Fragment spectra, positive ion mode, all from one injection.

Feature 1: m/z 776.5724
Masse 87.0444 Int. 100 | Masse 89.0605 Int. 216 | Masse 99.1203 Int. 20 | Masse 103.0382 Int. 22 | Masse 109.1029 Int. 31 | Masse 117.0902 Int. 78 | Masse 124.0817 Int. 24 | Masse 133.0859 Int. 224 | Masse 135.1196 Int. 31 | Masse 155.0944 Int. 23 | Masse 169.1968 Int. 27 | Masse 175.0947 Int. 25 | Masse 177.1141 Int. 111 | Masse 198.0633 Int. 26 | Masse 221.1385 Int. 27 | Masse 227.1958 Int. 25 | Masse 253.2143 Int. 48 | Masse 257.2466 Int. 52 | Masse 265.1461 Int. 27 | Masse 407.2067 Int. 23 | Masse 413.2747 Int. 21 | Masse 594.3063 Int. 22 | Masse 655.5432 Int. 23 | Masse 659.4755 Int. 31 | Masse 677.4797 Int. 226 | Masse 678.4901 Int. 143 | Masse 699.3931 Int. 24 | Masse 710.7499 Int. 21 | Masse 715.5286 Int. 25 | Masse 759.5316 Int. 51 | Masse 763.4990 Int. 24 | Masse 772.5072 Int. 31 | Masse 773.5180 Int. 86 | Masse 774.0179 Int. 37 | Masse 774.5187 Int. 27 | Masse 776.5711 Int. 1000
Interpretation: Ion formula probably C38H82NO14+. (p = 0.75). Retention 6.5 min.
Peaks:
  m/z 776.5711 precursor
  m/z 677.4797 C36H69O11+ (loss of C2H13NO3)
  m/z 659.4755 C36H67O10+ (loss of C2H15NO4)
  m/z 413.2747 C19H41O9+
  m/z 407.2067 C22H31O7+
  m/z 265.1461 C18H19NO+•
  m/z 257.2466 C16H33O2+
  m/z 253.2143 C16H29O2+
  m/z 221.1385 C10H21O5+
  m/z 117.0902 C6H13O2+
  m/z 103.0382 C4H7O3+
  m/z 89.0605 C4H9O2+
  m/z 87.0444 C4H7O2+

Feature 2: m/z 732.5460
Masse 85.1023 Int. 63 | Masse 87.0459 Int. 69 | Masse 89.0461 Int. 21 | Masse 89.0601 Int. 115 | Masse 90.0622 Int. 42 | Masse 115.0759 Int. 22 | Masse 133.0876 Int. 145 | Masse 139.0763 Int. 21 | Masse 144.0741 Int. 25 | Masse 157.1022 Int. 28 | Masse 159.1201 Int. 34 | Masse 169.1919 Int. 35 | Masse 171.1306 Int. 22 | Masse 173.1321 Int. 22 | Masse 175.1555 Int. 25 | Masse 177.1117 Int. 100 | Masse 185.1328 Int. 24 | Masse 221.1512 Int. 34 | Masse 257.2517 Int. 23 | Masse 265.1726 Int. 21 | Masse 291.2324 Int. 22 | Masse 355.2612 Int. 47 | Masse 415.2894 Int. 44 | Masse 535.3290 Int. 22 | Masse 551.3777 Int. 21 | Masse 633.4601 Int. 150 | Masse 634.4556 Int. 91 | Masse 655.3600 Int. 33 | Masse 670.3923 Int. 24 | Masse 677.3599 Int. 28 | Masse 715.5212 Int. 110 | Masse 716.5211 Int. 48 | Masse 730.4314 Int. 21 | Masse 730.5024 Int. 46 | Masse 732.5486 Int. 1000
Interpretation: Ion formula probably C36H78NO13+. This scan alone may not settle the call. Retention 6.5 min.

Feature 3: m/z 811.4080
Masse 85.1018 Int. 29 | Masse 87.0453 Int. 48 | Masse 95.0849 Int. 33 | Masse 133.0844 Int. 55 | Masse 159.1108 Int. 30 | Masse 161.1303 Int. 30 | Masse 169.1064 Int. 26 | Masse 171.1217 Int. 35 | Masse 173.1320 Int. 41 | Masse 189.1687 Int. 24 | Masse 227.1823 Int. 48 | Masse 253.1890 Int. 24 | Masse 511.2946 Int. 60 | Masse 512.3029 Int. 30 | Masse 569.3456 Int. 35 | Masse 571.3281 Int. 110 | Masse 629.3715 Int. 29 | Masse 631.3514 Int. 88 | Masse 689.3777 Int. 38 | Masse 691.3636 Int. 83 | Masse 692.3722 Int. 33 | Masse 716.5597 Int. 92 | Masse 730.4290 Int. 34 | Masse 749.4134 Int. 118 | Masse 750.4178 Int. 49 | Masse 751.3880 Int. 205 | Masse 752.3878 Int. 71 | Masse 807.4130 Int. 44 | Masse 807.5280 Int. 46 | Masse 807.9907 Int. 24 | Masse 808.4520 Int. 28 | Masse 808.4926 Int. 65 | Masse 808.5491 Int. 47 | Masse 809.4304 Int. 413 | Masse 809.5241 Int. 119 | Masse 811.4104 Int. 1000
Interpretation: Ion formula probably C41H63O16+. This scan alone may not settle the call. Retention 6.5 min.

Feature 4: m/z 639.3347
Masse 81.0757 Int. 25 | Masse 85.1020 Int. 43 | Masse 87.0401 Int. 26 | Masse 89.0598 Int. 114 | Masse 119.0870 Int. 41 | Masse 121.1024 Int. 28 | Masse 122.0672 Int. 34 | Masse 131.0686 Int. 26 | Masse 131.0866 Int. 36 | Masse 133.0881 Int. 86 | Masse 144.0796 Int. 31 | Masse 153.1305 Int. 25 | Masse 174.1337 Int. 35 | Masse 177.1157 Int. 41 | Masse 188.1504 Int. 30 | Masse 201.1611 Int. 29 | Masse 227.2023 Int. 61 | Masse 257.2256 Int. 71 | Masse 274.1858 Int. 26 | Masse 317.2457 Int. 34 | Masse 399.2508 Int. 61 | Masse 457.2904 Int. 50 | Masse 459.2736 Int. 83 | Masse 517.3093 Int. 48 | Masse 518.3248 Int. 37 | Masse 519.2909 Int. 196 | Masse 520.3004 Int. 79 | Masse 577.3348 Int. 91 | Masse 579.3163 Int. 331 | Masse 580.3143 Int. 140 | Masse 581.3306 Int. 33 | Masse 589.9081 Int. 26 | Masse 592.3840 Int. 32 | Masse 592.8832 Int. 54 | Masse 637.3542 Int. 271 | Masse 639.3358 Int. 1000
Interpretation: Ion formula probably C31H52NaO12+. This scan alone may not settle the call. (p = 0.78). Retention 6.5 min.
Peaks:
  m/z 639.3358 precursor
  m/z 577.3348 C30H50NaO9+ (loss of CH2O3)
  m/z 519.2909 C27H44NaO8+ (loss of C4H8O4)
  m/z 518.3248 C30H46O7+•
  m/z 459.2736 C25H40NaO6+ (loss of C6H12O6)
  m/z 457.2904 C26H42NaO5+ (loss of C5H10O7)
  m/z 399.2508 C23H36NaO4+
  m/z 257.2256 C19H29+
  m/z 89.0598 C4H9O2+
  m/z 85.1020 C6H13+

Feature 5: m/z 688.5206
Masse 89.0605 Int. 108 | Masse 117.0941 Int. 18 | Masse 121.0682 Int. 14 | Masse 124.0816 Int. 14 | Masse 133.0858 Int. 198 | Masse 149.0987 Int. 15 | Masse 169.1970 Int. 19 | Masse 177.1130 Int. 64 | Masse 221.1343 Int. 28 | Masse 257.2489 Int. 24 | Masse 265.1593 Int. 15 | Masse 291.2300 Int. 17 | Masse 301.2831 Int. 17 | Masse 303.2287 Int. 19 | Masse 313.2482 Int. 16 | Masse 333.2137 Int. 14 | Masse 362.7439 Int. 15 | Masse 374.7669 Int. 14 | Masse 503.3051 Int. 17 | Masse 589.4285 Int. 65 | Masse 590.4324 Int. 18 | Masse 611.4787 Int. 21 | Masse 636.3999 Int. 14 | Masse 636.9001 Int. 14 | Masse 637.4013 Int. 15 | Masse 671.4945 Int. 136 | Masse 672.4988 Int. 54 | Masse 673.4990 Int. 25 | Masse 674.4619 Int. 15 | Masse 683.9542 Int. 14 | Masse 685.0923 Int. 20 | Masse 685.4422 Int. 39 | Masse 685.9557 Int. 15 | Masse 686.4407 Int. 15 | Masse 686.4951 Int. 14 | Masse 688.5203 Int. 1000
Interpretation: C34H74NO12+; most likely C34H70O12 as [M+NH4]+. No structure assigned. (p = 0.75). Retention 6.5 min.
Possible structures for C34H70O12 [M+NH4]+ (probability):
  0.20 CCCCCCCCCCCCOCCOCCOCCOCCOCCOCCOCCOCCOCCOCCOCCO
  0.80 none of these
Peaks:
  m/z 688.5203 precursor
  m/z 671.4945 C34H71O12+ (loss of NH3)
  m/z 589.4285 C32H61O9+ (loss of C2H13NO3)
  m/z 503.3051 C22H47O12+ (loss of C12H27N)
  m/z 291.2300 C19H31O2+
  m/z 265.1593 C19H21O+

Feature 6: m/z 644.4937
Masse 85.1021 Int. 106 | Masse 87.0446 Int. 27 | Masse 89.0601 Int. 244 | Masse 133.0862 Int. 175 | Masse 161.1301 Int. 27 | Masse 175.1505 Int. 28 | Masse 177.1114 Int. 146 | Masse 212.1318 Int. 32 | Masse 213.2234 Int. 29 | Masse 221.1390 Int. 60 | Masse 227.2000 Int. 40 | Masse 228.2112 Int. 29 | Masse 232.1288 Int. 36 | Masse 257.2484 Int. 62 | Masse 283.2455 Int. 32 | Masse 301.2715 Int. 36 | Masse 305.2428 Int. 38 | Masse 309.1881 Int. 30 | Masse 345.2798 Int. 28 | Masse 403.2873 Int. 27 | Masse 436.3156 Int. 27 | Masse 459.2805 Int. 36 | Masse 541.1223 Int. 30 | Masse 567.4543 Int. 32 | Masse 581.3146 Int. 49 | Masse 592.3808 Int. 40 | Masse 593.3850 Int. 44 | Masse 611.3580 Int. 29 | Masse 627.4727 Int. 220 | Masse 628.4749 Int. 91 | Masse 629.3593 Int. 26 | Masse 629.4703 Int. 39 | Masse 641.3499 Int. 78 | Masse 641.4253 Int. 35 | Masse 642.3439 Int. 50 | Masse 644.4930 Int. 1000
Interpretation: The ion is C32H70NO11+. This scan alone may not settle the call. Retention 6.5 min.

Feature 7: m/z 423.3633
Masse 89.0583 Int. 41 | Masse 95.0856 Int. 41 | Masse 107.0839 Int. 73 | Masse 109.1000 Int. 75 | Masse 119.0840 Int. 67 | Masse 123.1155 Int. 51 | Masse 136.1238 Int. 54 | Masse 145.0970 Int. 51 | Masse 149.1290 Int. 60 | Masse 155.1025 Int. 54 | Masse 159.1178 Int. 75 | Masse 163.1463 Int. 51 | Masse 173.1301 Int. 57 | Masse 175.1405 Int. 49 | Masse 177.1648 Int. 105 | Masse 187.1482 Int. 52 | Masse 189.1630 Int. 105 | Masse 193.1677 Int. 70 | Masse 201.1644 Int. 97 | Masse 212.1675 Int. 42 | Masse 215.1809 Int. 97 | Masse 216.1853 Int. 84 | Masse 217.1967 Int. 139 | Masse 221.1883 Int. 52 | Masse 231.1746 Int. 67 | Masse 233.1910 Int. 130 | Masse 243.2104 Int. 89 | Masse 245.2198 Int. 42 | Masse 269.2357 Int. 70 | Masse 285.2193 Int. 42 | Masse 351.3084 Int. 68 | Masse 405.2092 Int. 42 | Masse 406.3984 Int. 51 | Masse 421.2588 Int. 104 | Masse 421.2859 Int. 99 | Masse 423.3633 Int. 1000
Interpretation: Ion formula probably C30H47O+. Retention 6.6 min.

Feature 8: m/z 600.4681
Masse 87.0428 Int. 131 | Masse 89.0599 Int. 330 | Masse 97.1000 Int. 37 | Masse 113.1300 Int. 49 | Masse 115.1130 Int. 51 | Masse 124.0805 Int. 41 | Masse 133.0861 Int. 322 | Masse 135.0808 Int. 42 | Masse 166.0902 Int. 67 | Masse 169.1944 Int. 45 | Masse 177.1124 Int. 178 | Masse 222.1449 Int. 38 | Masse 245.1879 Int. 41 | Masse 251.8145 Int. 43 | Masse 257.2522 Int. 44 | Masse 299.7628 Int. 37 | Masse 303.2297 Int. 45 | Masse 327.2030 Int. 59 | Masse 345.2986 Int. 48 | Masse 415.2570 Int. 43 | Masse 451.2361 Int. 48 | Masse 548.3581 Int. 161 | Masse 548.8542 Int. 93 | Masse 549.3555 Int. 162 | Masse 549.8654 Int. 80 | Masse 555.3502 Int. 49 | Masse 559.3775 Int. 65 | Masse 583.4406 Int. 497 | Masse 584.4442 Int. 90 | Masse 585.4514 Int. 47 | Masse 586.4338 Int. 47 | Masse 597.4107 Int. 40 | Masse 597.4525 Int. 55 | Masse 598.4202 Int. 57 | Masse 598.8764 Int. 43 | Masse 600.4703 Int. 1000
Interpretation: Tentatively Polidocanol, CCCCCCCCCCCCOCCOCCOCCOCCOCCOCCOCCOCCOCCO or a related isomer (C30H62O10, [M+NH4]+). Likely class: Organooxygen compounds. (p = 0.61). Retention 6.6 min.
Possible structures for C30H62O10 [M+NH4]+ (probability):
  0.61 Polidocanol, CCCCCCCCCCCCOCCOCCOCCOCCOCCOCCOCCOCCOCCO
  0.39 none of these
Peaks:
  m/z 600.4703 precursor
  m/z 583.4406 C30H63O10+ (loss of NH3)
  m/z 327.2030 C17H29NO5+•
  m/z 303.2297 C20H31O2+
  m/z 169.1944 C12H25+
  m/z 135.0808 C9H11O+
  m/z 89.0599 C4H9O2+

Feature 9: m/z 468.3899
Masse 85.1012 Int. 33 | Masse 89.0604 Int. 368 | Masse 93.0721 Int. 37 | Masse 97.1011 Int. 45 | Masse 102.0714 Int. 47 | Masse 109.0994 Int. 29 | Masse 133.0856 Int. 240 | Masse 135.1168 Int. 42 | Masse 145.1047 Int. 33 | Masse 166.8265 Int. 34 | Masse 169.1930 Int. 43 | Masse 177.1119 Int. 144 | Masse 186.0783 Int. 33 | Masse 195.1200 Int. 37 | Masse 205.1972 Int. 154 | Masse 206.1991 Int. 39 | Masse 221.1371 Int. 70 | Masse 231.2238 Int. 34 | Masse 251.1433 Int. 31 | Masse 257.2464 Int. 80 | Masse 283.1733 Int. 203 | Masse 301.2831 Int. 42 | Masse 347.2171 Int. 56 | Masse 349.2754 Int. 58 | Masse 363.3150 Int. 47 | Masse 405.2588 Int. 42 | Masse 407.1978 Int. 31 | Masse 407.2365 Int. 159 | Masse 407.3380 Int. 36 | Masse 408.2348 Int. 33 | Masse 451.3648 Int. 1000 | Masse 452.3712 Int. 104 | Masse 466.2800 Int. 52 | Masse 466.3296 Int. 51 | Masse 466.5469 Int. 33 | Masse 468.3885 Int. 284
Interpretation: Tentatively Hexaethylene glycol monododecyl ether, CCCCCCCCCCCCOCCOCCOCCOCCOCCOCCO or a related isomer (C24H50O7, [M+NH4]+). (p = 0.66). Retention 6.6 min.
Possible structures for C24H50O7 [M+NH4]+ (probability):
  0.66 Hexaethylene glycol monododecyl ether, CCCCCCCCCCCCOCCOCCOCCOCCOCCOCCO
  0.34 none of these
Peaks:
  m/z 468.3885 precursor
  m/z 451.3648 C24H51O7+ (loss of NH3)
  m/z 283.1733 C12H27O7+ (loss of C12H27N)
  m/z 257.2464 C16H33O2+
  m/z 135.1168 C10H15+
  m/z 97.1011 C7H13+

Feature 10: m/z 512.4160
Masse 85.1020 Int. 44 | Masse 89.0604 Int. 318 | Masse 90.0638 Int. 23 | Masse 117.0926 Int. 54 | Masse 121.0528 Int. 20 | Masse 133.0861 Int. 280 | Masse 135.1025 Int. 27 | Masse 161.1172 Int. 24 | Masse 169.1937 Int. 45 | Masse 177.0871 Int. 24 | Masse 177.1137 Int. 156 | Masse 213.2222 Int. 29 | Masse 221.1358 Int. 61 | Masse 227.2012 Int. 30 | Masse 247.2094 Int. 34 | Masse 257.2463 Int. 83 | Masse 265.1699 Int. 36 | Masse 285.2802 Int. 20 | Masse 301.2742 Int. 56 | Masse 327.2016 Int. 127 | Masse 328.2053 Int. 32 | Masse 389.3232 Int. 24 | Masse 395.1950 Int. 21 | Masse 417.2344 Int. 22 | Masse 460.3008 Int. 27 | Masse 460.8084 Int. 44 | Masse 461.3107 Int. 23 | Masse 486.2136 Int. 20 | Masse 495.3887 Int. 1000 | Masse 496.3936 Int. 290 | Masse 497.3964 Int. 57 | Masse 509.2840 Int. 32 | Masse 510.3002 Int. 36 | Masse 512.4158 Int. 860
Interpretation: Tentatively Dodecylheptaglycol, CCCCCCCCCCCCOCCOCCOCCOCCOCCOCCOCCO or a related isomer (C26H54O8, [M+NH4]+). (p = 0.68). Retention 6.6 min.
Possible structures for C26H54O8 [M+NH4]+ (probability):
  0.68 Dodecylheptaglycol, CCCCCCCCCCCCOCCOCCOCCOCCOCCOCCOCCO
  0.32 none of these
Peaks:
  m/z 512.4158 precursor
  m/z 495.3887 C26H55O8+ (loss of NH3)
  m/z 327.2016 C14H31O8+ (loss of C12H27N)
  m/z 257.2463 C16H33O2+
  m/z 169.1937 C12H25+
  m/z 89.0604 C4H9O2+
  m/z 85.1020 C6H13+

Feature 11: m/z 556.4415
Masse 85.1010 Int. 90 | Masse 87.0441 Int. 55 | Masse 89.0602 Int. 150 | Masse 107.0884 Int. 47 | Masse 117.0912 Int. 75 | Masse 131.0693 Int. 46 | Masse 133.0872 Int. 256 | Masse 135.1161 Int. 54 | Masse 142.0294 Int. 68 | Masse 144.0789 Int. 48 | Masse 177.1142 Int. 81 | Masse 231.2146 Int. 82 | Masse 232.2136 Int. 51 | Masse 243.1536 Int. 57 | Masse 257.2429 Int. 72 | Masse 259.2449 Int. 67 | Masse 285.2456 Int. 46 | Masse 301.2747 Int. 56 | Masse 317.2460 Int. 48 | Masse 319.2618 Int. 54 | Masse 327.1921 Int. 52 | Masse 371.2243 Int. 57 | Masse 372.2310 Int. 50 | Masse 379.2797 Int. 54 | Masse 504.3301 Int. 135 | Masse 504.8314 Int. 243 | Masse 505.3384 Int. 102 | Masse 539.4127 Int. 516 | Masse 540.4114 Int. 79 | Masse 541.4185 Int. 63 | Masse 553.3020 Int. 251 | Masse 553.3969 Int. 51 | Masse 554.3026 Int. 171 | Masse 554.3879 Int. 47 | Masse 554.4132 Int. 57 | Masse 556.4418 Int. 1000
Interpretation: C28H62NO9+; most likely C28H58O9 as [M+NH4]+. No structure assigned. Retention 6.6 min.

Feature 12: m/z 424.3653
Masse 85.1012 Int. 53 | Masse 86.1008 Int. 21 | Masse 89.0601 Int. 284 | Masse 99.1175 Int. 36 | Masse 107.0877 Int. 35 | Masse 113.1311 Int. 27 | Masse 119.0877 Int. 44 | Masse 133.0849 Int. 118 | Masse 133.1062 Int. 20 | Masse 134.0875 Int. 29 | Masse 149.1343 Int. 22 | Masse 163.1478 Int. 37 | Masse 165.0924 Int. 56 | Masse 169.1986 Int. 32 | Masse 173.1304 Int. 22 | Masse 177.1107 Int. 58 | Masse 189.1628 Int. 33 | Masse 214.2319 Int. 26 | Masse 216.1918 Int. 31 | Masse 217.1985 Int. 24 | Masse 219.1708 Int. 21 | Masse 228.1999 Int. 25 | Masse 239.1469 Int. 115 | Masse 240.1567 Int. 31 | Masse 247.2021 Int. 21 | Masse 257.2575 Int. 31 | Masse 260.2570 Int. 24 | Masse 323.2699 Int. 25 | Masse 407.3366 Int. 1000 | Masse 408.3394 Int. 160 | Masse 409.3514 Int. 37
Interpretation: Likely Laureth-5, CCCCCCCCCCCCOCCOCCOCCOCCOCCO or a close isomer (C22H46O6, [M+NH4]+). (p = 0.76). Retention 6.6 min.
Possible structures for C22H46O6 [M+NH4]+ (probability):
  0.76 Laureth-5, CCCCCCCCCCCCOCCOCCOCCOCCOCCO
  0.03 CCCCCCCCC(C)CCOCCOCCOCCOCCOCCO
  0.21 none of these
Peaks:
  m/z 407.3366 C22H47O6+ (loss of NH3)
  m/z 85.1012 C6H13+

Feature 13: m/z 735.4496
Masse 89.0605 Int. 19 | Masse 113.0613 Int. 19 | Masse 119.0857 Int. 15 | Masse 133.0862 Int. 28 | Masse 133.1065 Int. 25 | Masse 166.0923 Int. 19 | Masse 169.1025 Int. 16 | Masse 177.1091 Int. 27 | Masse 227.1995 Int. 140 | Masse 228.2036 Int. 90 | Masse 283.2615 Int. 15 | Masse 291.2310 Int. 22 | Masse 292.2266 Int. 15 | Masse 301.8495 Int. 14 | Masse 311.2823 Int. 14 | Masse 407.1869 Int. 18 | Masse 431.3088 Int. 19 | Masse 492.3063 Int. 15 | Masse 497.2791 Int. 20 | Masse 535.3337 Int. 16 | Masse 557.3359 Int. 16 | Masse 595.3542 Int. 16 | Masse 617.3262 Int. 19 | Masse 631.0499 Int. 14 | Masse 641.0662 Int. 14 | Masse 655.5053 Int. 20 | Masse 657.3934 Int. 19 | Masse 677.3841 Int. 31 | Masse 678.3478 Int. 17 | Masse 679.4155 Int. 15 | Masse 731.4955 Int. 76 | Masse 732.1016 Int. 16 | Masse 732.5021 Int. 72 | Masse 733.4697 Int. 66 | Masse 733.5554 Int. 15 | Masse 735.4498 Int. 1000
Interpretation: Ion formula probably C35H68NaO14+. This ion alone may not settle the call. Retention 6.6 min.

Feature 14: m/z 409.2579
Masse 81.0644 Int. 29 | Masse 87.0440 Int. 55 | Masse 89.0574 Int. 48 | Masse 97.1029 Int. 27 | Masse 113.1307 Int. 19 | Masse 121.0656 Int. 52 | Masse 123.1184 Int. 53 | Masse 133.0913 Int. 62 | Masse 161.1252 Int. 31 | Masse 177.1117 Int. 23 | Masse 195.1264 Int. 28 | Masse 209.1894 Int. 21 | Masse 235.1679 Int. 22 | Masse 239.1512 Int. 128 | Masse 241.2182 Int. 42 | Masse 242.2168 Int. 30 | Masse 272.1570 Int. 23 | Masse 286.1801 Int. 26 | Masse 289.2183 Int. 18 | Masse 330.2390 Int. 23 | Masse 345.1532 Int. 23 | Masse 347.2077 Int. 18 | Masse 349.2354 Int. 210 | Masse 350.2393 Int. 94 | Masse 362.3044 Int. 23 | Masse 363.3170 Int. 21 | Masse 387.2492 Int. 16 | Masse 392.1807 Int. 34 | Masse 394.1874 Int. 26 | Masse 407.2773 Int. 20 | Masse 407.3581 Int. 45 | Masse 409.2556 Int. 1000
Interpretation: Ion formula probably C21H38NaO6+. This scan alone may not settle the call. Retention 6.6 min.

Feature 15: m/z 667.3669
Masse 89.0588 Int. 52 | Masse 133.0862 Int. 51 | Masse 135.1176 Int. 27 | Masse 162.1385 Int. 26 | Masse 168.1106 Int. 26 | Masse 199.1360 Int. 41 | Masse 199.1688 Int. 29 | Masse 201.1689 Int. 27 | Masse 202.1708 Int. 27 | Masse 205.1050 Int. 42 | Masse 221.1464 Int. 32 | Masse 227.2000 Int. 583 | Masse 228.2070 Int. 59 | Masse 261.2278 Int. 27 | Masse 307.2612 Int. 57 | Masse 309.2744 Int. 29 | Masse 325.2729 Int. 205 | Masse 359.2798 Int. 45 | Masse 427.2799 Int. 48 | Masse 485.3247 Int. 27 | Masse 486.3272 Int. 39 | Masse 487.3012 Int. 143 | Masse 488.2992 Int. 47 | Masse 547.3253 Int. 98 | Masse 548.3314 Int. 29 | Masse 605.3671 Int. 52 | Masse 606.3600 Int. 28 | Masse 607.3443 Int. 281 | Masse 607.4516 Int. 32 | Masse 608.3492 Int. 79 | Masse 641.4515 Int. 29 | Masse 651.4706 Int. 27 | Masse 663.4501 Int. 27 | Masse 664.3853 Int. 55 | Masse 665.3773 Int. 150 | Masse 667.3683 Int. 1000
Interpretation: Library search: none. No confident formula. Neutral losses: C2H4O2 to 607.3443, C6H12O6 to 487.3012. By mass alone: 89.0588 C4H9O2+. Retention 6.7 min.

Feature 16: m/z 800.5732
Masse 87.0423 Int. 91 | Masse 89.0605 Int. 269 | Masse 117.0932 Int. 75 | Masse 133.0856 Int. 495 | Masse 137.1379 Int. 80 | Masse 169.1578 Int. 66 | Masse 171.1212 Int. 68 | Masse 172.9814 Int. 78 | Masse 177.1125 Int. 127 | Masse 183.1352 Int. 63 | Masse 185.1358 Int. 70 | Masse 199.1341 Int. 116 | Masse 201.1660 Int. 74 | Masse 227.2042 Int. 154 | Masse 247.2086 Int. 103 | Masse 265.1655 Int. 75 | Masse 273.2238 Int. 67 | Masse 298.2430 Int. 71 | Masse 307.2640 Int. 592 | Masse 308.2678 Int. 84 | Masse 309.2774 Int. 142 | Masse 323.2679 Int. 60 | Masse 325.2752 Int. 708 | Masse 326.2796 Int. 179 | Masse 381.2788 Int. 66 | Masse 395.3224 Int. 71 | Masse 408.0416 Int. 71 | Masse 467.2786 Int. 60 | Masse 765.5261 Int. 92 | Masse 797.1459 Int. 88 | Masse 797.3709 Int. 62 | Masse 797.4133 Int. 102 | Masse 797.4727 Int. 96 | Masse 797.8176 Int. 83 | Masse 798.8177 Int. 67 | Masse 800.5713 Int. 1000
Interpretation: Ion formula probably C48H79O9+. What was isolated is the M+1 isotope of that ion. Retention 6.7 min.

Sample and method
Sample origin: Homo sapiens
MS platform: maXis impact HD
Preparation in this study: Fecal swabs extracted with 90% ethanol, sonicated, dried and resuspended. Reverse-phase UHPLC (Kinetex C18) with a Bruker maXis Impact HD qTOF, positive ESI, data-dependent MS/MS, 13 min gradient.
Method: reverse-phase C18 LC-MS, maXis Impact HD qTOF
Extract: 90% ethanol-water
Material: stool (fecal swab)
Dataset: American Gut Phase 1 - Metabolomics
Repository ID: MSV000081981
